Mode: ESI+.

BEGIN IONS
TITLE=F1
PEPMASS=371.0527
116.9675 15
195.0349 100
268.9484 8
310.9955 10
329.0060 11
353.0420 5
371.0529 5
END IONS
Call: Reads as metal adduct ion. Elutes at 5006 s.

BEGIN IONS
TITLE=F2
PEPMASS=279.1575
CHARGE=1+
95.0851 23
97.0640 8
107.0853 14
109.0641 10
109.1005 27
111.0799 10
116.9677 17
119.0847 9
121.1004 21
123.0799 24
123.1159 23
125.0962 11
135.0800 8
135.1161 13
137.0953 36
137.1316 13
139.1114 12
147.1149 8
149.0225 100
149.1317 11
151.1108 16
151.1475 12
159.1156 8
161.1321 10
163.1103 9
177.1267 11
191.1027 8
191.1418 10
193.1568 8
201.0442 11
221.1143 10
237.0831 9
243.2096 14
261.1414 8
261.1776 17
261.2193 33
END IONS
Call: C16H23O4+; most likely C16H22O4 as [M+H]+. No structure assigned. Elutes at 4960 s.
Candidates for C16H22O4 [M+H]+, with the chance of each: Dibutyl phthalate, CCCCOC(=O)c1ccccc1C(=O)OCCCC, p=0.30; MEHP, CCCCC(CC)COC(=O)c1ccccc1C(=O)O, p=0.11; Diisobutyl phthalate, CC(C)COC(=O)c1ccccc1C(=O)OCC(C)C, p=0.09; Octyl hydrogen phthalate, CCCCCCCCOC(=O)c1ccccc1C(=O)O, p=0.04; other, p=0.46
Peaks: 95.0851: C7H11+ (C9H12O4 lost); 97.0640: C6H9O+ (C10H14O3 lost); 107.0853: C8H11+ (C8H12O4 lost); 109.0641: C7H9O+ (C9H14O3 lost); 109.1005: C8H13+ (C8H10O4 lost); 111.0799: C7H11O+ (C9H12O3 lost); 119.0847: C9H11+ (C7H12O4 lost); 121.1004: C9H13+ (C7H10O4 lost); 123.0799: C8H11O+ (C8H12O3 lost); 123.1159: C9H15+ (C7H8O4 lost); 125.0962: C8H13O+ (C8H10O3 lost); 135.0800: C9H11O+ (C7H12O3 lost); 135.1161: C10H15+ (C6H8O4 lost); 137.0953: C9H13O+ (C7H10O3 lost); 137.1316: C10H17+ (C6H6O4 lost); 139.1114: C9H15O+ (C7H8O3 lost); 149.0225: C8H5O3+ (C8H18O lost); 149.1317: C11H17+ (C5H6O4 lost); 151.1108: C10H15O+ (C6H8O3 lost); 151.1475: C11H19+ (C5H4O4 lost); 159.1156: C12H15+ (C4H8O4 lost); 161.1321: C12H17+ (C4H6O4 lost); 163.1103: C11H15O+ (C5H8O3 lost); 177.1267: C12H17O+ (C4H6O3 lost); 191.1418: C13H19O+ (C3H4O3 lost)

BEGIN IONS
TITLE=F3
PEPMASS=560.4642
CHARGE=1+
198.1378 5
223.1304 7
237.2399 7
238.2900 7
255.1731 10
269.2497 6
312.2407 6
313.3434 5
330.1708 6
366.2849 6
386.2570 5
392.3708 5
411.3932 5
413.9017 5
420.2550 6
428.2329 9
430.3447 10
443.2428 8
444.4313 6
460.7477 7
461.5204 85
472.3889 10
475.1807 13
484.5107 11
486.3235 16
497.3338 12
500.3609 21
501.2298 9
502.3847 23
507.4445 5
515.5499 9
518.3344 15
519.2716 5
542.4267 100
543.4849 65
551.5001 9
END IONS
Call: Best ion formula, uncertain: C35H62NO4+. This scan alone may not settle the call. Much of the strong signal is not assigned to this ion. Elutes at 4991 s.

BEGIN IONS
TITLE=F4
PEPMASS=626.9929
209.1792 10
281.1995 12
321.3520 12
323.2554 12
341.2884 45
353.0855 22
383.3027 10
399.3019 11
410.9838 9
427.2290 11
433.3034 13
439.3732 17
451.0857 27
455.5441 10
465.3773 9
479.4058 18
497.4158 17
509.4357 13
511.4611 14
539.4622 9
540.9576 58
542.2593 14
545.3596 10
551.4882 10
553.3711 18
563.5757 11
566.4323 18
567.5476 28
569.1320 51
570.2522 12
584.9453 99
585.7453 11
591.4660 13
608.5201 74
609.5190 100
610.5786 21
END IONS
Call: Reads as inorganic or metal-containing ion. This scan alone may not settle the call. Elutes at 5014 s.

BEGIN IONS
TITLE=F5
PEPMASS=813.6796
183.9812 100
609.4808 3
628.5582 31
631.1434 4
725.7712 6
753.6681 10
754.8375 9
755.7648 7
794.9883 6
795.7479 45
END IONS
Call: Best ion formula, uncertain: C47H94N2O6P+. This scan alone may not settle the call. Elutes at 4980 s.

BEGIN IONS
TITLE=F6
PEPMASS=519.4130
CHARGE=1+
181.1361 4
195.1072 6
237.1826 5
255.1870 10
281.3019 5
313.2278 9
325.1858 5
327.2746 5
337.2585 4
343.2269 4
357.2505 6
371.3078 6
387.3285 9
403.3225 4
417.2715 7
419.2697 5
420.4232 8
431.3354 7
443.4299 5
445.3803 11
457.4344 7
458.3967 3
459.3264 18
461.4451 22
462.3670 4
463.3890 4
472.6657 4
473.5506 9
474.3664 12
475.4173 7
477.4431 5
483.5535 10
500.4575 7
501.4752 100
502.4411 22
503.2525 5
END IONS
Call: Best ion formula, uncertain: C31H55N2O4+. This scan alone may not settle the call. Much of the strong signal is not assigned to this ion. Elutes at 5010 s.

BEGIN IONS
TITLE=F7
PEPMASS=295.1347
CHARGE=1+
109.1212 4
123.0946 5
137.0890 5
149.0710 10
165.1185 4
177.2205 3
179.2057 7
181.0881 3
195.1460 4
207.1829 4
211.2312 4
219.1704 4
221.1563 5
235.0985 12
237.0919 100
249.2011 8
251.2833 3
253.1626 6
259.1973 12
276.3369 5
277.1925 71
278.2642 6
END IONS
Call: Reads as siloxane background ion. This scan alone may not settle the call. Elutes at 4988 s.

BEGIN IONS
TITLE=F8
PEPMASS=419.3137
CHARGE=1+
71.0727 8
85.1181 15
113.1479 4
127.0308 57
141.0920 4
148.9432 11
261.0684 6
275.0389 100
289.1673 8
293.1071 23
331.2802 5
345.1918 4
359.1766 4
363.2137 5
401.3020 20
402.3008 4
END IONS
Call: Best ion formula, uncertain: C26H43O4+. This scan alone may not settle the call. Much of the strong signal is not assigned to this ion. Elutes at 4960 s.

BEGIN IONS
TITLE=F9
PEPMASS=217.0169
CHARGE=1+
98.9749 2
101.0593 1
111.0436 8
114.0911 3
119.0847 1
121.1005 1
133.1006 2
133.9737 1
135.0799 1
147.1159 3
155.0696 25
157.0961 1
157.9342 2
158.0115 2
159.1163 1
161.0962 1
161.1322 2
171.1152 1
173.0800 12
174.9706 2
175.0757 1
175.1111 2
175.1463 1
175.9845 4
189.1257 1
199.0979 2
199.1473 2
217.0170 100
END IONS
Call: Fragments with one fitting formula: 111.0436 C6H7O2+. Elutes at 4996 s.

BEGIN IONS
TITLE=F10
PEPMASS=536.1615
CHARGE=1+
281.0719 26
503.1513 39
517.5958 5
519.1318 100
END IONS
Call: Reads as siloxane background ion. This scan alone may not settle the call. Elutes at 5016 s.

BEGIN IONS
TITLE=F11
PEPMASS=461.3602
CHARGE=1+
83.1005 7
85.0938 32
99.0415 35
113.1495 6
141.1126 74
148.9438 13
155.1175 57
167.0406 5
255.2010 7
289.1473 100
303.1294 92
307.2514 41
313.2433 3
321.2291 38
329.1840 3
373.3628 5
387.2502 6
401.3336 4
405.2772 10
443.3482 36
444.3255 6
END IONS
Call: The ion is C29H49O4+. This scan alone may not settle the call. Much of the strong signal is not assigned to this ion. Elutes at 5004 s.

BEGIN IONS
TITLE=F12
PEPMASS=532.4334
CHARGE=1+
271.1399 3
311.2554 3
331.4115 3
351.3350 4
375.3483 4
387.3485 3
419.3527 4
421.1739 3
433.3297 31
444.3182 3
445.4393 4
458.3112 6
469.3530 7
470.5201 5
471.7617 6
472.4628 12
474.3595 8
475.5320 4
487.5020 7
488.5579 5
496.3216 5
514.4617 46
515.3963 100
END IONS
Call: Best ion formula, uncertain: C33H58NO4+. This scan alone may not settle the call. Elutes at 5013 s.

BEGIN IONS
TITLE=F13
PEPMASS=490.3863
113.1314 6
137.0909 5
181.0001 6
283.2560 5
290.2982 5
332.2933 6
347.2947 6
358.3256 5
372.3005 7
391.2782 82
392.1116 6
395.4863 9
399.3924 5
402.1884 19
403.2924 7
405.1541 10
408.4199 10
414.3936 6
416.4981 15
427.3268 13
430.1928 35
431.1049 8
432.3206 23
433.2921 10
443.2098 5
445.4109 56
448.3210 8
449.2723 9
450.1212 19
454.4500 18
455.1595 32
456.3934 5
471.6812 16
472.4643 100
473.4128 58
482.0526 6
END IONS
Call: Best ion formula, uncertain: C30H52NO4+. Much of the strong signal is not assigned to this ion. Elutes at 4965 s.

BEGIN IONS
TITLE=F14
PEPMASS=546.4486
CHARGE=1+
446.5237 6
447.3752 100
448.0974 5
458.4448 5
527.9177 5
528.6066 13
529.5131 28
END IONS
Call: Best ion formula, uncertain: C34H60NO4+. This scan alone may not settle the call. Much of the strong signal is not assigned to this ion. Elutes at 5003 s.

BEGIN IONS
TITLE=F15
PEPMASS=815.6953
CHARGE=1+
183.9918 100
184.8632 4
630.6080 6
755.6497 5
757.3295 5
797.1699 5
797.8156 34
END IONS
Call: Tentatively the lipid SM 42:1;O2 (C47H95N2O6P, [M+H]+). Elutes at 4958 s.
Peaks: 183.9918: C7H5O4P+•

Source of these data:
Sample origin: Mus musculus
MS platform: LTQ Orbitrap Velos Pro
Method: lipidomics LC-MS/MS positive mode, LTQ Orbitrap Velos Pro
Time: 1 days
Material: lung
Title: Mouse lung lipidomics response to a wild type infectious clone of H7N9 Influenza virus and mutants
Keywords: omics, lipidomics, H7N9
Repository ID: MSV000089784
